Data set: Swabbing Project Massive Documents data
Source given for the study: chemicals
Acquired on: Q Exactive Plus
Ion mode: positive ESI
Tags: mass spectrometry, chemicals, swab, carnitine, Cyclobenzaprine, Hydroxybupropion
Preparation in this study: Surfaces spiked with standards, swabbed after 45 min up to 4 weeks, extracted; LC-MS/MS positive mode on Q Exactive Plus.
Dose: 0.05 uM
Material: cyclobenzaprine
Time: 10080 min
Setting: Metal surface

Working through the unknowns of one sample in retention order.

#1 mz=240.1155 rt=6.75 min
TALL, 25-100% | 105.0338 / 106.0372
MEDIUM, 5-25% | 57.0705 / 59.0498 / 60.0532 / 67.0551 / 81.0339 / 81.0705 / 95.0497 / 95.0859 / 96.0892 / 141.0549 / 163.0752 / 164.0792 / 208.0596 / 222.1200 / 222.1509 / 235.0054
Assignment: Best ion formula, uncertain: C13H19ClNO+. A better scan would help confirm this.
Peaks:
- 105.0338: C7H5O+
- 95.0859: C7H11+
- 95.0497: C6H7O+
- 81.0705: C6H9+
- 81.0339: C5H5O+
- 67.0551: C5H7+
- 59.0498: C3H7O+
- 57.0705: C4H9+

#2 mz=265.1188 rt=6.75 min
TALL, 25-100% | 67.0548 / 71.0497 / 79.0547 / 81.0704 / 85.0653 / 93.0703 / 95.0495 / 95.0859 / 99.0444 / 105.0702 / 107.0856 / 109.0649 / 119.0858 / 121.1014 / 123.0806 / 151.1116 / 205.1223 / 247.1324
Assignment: Ion formula C13H17N2O4+; adduct and structure open. A better scan would help confirm this.
Peaks:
- 151.1116: C10H15O+
- 119.0858: C9H11+
- 109.0649: C7H9O+
- 107.0856: C8H11+
- 105.0702: C8H9+
- 99.0444: C5H7O2+
- 95.0859: C7H11+
- 95.0495: C6H7O+
- 93.0703: C7H9+
- 85.0653: C5H9O+
- 81.0704: C6H9+
- 79.0547: C6H7+
- 71.0497: C4H7O+
- 67.0548: C5H7+

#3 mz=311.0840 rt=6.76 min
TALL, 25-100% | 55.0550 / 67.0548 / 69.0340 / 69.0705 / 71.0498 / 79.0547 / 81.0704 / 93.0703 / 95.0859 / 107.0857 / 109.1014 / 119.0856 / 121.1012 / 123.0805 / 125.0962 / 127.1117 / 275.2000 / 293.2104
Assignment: Tentative formulas, best first: C19H16ClO2+ (score 0.37, explains 85%); C18H16O3P+ (score 0.34, explains 85%). Fragments with one fitting formula: 119.0856 C9H11+, 109.1014 C8H13+, 107.0857 C8H11+, 95.0859 C7H11+, 93.0703 C7H9+, 81.0704 C6H9+, 79.0547 C6H7+, 71.0498 C4H7O+, 69.0705 C5H9+, 69.0340 C4H5O+, 67.0548 C5H7+, 55.0550 C4H7+.

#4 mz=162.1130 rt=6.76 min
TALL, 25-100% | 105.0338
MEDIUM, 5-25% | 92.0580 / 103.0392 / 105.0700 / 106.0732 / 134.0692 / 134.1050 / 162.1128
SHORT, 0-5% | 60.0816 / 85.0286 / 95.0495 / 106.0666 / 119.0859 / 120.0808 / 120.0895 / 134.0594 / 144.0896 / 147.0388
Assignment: Ion formula C7H16NO3+; adduct and structure open. A better scan would help confirm this. Much of the strong signal is not assigned to this ion.

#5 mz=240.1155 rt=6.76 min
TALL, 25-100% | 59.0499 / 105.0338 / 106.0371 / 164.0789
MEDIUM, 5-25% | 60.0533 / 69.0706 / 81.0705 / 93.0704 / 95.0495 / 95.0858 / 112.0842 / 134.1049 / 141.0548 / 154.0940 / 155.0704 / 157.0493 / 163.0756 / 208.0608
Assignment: Likely formula C13H18ClNO ([M+H]+, ion C13H19ClNO+). A better scan would help confirm this.
Peaks:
- 105.0338: C7H5O+
- 95.0858: C7H11+
- 95.0495: C6H7O+
- 93.0704: C7H9+
- 81.0705: C6H9+
- 69.0706: C5H9+
- 59.0499: C3H7O+

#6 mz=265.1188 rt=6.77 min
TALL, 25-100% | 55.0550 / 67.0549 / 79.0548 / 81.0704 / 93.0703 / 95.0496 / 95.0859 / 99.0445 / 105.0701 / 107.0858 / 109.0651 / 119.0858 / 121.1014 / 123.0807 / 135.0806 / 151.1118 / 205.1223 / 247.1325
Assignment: Ion formula C13H17N2O4+; adduct and structure open. A better scan would help confirm this.
Peaks:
- 151.1118: C10H15O+
- 135.0806: C9H11O+
- 119.0858: C9H11+
- 109.0651: C7H9O+
- 107.0858: C8H11+
- 105.0701: C8H9+
- 99.0445: C5H7O2+
- 95.0859: C7H11+
- 95.0496: C6H7O+
- 93.0703: C7H9+
- 81.0704: C6H9+
- 79.0548: C6H7+
- 67.0549: C5H7+
- 55.0550: C4H7+

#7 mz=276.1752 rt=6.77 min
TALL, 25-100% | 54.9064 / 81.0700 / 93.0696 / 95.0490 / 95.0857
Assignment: Best ion formula, uncertain: C20H22N+. A better scan would help confirm this.
Peaks:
- 95.0857: C7H11+
- 93.0696: C7H9+
- 81.0700: C6H9+

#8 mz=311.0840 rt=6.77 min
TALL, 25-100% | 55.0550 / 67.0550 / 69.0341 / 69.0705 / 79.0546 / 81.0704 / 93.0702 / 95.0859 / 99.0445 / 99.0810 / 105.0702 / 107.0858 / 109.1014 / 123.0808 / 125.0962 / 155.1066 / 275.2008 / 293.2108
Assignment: Tentative formulas, best first: C18H16O3P+ (score 0.44, explains 85%); C19H16ClO2+ (score 0.40, explains 85%). Fragments with one fitting formula: 109.1014 C8H13+, 107.0858 C8H11+, 105.0702 C8H9+, 95.0859 C7H11+, 93.0702 C7H9+, 81.0704 C6H9+, 79.0546 C6H7+, 69.0705 C5H9+, 69.0341 C4H5O+, 67.0550 C5H7+, 55.0550 C4H7+.

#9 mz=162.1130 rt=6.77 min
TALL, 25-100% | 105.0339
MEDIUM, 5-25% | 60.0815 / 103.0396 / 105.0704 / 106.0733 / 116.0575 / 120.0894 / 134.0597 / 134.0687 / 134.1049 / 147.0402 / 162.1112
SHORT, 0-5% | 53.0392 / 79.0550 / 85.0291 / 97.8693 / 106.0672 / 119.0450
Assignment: Ion formula C7H16NO3+; adduct and structure open. A better scan would help confirm this. Much of the strong signal is not assigned to this ion.

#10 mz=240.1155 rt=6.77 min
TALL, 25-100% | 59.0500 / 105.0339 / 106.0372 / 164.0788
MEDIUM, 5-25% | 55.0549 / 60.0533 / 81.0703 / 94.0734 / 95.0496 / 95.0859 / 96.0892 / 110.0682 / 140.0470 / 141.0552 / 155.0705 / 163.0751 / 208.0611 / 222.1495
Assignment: Best ion formula, uncertain: C13H19ClNO+. A better scan would help confirm this.
Peaks:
- 105.0339: C7H5O+
- 95.0859: C7H11+
- 95.0496: C6H7O+
- 81.0703: C6H9+
- 59.0500: C3H7O+
- 55.0549: C4H7+

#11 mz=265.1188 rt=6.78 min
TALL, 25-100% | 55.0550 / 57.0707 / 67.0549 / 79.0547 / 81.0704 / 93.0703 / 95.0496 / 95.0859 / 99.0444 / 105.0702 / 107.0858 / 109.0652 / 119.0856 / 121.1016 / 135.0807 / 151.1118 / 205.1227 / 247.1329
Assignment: Ion formula C13H17N2O4+; adduct and structure open. A better scan would help confirm this.
Peaks:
- 151.1118: C10H15O+
- 135.0807: C9H11O+
- 119.0856: C9H11+
- 109.0652: C7H9O+
- 107.0858: C8H11+
- 105.0702: C8H9+
- 99.0444: C5H7O2+
- 95.0859: C7H11+
- 95.0496: C6H7O+
- 93.0703: C7H9+
- 81.0704: C6H9+
- 79.0547: C6H7+
- 67.0549: C5H7+
- 57.0707: C4H9+
- 55.0550: C4H7+

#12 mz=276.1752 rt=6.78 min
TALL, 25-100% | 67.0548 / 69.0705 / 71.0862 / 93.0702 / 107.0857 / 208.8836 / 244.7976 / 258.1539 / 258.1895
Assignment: Best ion formula, uncertain: C20H22N+.
Possible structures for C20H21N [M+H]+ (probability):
- 8% 1,5-dimethyl-N,N-diphenylcyclohexa-2,4-dien-1-amine, CC1=CC=CC(C)(N(c2ccccc2)c2ccccc2)C1
- 3% 2-(1-methylcyclopropyl)-N-(3-phenylphenyl)but-2-en-1-imine, CC=C(C=Nc1cccc(-c2ccccc2)c1)C1(C)CC1
- 89% not listed
Peaks:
- 107.0857: C8H11+
- 93.0702: C7H9+
- 71.0862: C5H11+
- 69.0705: C5H9+
- 67.0548: C5H7+

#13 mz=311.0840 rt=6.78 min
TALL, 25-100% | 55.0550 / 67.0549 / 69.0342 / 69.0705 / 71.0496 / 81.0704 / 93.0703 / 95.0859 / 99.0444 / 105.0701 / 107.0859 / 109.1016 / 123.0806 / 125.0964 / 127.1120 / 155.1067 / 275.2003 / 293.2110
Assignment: Tentative formulas, best first: C19H16ClO2+ (score 0.37, explains 85%); C18H16O3P+ (score 0.34, explains 85%). Fragments with one fitting formula: 109.1016 C8H13+, 107.0859 C8H11+, 105.0701 C8H9+, 95.0859 C7H11+, 93.0703 C7H9+, 81.0704 C6H9+, 69.0705 C5H9+, 69.0342 C4H5O+, 67.0549 C5H7+, 55.0550 C4H7+.

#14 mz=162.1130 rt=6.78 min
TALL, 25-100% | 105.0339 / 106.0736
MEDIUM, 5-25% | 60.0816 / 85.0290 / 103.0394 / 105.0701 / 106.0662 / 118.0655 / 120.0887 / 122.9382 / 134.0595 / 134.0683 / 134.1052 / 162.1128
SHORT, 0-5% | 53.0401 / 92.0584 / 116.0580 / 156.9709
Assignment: Ion formula C7H16NO3+; adduct and structure open. A better scan would help confirm this. Much of the strong signal is not assigned to this ion.

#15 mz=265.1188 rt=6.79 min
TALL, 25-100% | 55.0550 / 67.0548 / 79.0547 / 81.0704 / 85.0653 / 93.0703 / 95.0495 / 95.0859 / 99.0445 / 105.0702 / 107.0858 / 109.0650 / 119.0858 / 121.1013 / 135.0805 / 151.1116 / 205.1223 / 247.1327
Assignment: Ion formula C13H17N2O4+; adduct and structure open. A better scan would help confirm this.
Peaks:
- 151.1116: C10H15O+
- 135.0805: C9H11O+
- 119.0858: C9H11+
- 109.0650: C7H9O+
- 107.0858: C8H11+
- 105.0702: C8H9+
- 99.0445: C5H7O2+
- 95.0859: C7H11+
- 95.0495: C6H7O+
- 93.0703: C7H9+
- 85.0653: C5H9O+
- 81.0704: C6H9+
- 79.0547: C6H7+
- 67.0548: C5H7+
- 55.0550: C4H7+

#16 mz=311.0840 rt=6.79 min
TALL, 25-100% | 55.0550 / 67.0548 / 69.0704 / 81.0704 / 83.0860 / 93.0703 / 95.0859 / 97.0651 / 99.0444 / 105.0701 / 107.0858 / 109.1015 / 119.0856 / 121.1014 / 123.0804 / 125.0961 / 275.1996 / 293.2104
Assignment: Tentative formulas, best first: C18H16O3P+ (score 0.37, explains 89%); C19H16ClO2+ (score 0.35, explains 89%). Fragments with one fitting formula: 119.0856 C9H11+, 109.1015 C8H13+, 107.0858 C8H11+, 105.0701 C8H9+, 95.0859 C7H11+, 93.0703 C7H9+, 83.0860 C6H11+, 81.0704 C6H9+, 69.0704 C5H9+, 67.0548 C5H7+, 55.0550 C4H7+.

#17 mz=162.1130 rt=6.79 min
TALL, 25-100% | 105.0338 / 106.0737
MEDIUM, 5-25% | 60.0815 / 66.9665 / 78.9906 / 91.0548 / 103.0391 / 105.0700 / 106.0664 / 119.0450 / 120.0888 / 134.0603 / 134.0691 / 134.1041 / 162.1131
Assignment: Best ion formula, uncertain: C7H16NO3+. Much of the strong signal is not assigned to this ion.

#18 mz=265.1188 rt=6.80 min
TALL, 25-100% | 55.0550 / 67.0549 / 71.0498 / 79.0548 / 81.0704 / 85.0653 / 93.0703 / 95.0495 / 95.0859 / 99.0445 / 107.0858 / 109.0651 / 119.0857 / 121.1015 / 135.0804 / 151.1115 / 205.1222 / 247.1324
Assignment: Ion formula C13H17N2O4+; adduct and structure open. A better scan would help confirm this.
Peaks:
- 151.1115: C10H15O+
- 135.0804: C9H11O+
- 119.0857: C9H11+
- 109.0651: C7H9O+
- 107.0858: C8H11+
- 99.0445: C5H7O2+
- 95.0859: C7H11+
- 95.0495: C6H7O+
- 93.0703: C7H9+
- 85.0653: C5H9O+
- 81.0704: C6H9+
- 79.0548: C6H7+
- 71.0498: C4H7O+
- 67.0549: C5H7+
- 55.0550: C4H7+

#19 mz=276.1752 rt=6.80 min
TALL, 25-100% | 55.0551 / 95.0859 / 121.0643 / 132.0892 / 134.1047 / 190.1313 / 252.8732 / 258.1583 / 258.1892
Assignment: Ion formula C20H22N+; adduct and structure open. A better scan would help confirm this.

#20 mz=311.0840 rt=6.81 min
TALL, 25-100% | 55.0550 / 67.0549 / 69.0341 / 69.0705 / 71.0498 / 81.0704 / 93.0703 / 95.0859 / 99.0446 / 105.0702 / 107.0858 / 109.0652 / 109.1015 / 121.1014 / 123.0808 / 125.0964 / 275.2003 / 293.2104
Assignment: Fragments with one fitting formula: 109.1015 C8H13+, 107.0858 C8H11+, 105.0702 C8H9+, 99.0446 C5H7O2+, 95.0859 C7H11+, 93.0703 C7H9+, 81.0704 C6H9+, 71.0498 C4H7O+, 69.0705 C5H9+, 69.0341 C4H5O+, 67.0549 C5H7+, 55.0550 C4H7+.

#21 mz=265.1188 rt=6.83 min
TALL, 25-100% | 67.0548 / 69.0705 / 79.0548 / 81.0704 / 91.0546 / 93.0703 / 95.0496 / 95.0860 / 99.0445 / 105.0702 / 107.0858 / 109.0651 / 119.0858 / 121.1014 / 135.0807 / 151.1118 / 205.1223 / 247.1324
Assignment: Ion formula C13H17N2O4+; adduct and structure open. A better scan would help confirm this.
Peaks:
- 151.1118: C10H15O+
- 135.0807: C9H11O+
- 119.0858: C9H11+
- 109.0651: C7H9O+
- 107.0858: C8H11+
- 105.0702: C8H9+
- 99.0445: C5H7O2+
- 95.0860: C7H11+
- 95.0496: C6H7O+
- 93.0703: C7H9+
- 91.0546: C7H7+
- 81.0704: C6H9+
- 79.0548: C6H7+
- 69.0705: C5H9+
- 67.0548: C5H7+

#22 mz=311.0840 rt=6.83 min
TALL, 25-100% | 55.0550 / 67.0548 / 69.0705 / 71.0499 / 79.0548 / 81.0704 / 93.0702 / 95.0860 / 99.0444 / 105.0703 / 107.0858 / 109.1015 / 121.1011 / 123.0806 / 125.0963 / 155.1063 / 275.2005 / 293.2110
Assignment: Fragments with one fitting formula: 109.1015 C8H13+, 107.0858 C8H11+, 105.0703 C8H9+, 95.0860 C7H11+, 93.0702 C7H9+, 81.0704 C6H9+, 79.0548 C6H7+, 71.0499 C4H7O+, 69.0705 C5H9+, 67.0548 C5H7+, 55.0550 C4H7+.

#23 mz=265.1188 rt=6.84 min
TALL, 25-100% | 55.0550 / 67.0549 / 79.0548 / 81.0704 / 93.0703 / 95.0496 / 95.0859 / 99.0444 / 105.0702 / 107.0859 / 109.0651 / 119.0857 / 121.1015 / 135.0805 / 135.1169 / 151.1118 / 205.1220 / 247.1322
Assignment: Ion formula C13H17N2O4+; adduct and structure open. A better scan would help confirm this.
Peaks:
- 151.1118: C10H15O+
- 135.1169: C10H15+
- 135.0805: C9H11O+
- 119.0857: C9H11+
- 109.0651: C7H9O+
- 107.0859: C8H11+
- 105.0702: C8H9+
- 99.0444: C5H7O2+
- 95.0859: C7H11+
- 95.0496: C6H7O+
- 93.0703: C7H9+
- 81.0704: C6H9+
- 79.0548: C6H7+
- 67.0549: C5H7+
- 55.0550: C4H7+

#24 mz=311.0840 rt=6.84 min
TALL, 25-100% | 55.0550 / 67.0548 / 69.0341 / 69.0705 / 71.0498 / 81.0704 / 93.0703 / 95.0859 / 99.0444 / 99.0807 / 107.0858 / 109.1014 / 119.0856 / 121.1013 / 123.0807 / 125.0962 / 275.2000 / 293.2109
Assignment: Tentative formulas, best first: C18H16O3P+ (score 0.36, explains 90%); C19H16ClO2+ (score 0.35, explains 90%). Fragments with one fitting formula: 119.0856 C9H11+, 109.1014 C8H13+, 107.0858 C8H11+, 95.0859 C7H11+, 93.0703 C7H9+, 81.0704 C6H9+, 71.0498 C4H7O+, 69.0705 C5H9+, 69.0341 C4H5O+, 67.0548 C5H7+, 55.0550 C4H7+.

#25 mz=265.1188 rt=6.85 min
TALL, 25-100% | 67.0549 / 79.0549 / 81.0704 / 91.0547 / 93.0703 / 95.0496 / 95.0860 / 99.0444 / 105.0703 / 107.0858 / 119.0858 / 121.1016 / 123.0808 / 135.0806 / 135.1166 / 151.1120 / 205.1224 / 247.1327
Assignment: Ion formula C13H17N2O4+; adduct and structure open. A better scan would help confirm this.
Peaks:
- 151.1120: C10H15O+
- 135.1166: C10H15+
- 135.0806: C9H11O+
- 119.0858: C9H11+
- 107.0858: C8H11+
- 105.0703: C8H9+
- 99.0444: C5H7O2+
- 95.0860: C7H11+
- 95.0496: C6H7O+
- 93.0703: C7H9+
- 91.0547: C7H7+
- 81.0704: C6H9+
- 79.0549: C6H7+
- 67.0549: C5H7+
